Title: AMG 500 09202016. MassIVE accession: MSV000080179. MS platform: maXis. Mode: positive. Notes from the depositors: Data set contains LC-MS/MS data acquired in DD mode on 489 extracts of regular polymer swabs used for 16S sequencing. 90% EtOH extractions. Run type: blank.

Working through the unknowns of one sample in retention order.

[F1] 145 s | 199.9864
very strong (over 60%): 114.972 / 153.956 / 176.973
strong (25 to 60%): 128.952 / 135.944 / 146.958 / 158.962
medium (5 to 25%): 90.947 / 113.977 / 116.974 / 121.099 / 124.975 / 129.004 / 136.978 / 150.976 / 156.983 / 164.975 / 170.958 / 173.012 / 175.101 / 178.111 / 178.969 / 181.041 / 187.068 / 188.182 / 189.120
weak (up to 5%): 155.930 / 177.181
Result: Reads as inorganic or metal-containing ion.

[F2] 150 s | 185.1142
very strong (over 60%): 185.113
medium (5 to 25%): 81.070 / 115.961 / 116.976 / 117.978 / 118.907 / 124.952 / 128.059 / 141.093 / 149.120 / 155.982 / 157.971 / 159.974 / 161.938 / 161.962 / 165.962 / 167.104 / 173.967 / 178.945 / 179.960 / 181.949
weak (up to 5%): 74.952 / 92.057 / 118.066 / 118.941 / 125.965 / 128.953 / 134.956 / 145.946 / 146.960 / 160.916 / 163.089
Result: Neutral losses: H2O to 167.104. No formula scored well. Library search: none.

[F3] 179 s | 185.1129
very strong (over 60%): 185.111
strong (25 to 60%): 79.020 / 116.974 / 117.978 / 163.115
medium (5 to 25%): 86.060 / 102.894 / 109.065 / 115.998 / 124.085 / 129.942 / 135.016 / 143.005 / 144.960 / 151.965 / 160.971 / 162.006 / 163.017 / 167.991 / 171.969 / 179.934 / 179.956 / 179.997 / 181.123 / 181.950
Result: No formula scored well. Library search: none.

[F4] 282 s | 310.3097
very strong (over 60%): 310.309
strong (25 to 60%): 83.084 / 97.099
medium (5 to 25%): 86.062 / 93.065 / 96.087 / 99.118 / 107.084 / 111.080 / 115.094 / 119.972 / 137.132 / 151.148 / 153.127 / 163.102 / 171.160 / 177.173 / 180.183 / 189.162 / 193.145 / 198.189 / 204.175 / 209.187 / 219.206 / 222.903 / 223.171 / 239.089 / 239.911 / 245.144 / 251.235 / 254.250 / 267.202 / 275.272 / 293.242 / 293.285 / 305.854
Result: Neutral losses: H2O + NH3 to 275.272, C3H9N to 251.235. Best ion formula, uncertain: C20H40NO+.

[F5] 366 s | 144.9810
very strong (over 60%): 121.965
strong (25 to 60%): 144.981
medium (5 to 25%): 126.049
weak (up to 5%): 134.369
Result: Reads as inorganic or metal-containing ion. This scan alone may not settle the call.

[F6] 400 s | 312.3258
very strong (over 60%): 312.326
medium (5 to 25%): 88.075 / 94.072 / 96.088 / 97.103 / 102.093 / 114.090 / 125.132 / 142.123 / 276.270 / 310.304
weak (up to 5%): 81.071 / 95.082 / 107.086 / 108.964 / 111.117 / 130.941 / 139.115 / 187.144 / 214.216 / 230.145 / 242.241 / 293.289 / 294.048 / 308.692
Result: Best ion formula, uncertain: C20H42NO+.

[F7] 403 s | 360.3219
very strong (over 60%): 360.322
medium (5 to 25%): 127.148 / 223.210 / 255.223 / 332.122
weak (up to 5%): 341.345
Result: Best ion formula, uncertain: C22H43NNaO+. This ion alone may not settle the call.

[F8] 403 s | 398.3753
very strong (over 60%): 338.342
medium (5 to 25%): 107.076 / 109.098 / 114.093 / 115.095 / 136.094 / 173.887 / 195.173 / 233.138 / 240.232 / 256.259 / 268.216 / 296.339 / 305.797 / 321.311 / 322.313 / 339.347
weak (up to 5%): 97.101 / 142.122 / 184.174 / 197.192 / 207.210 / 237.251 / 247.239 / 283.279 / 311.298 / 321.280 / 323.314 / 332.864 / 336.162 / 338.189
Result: Ranked ion formulas (unconfirmed): C23H48N3O2+ (score 0.11, explains 38%). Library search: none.
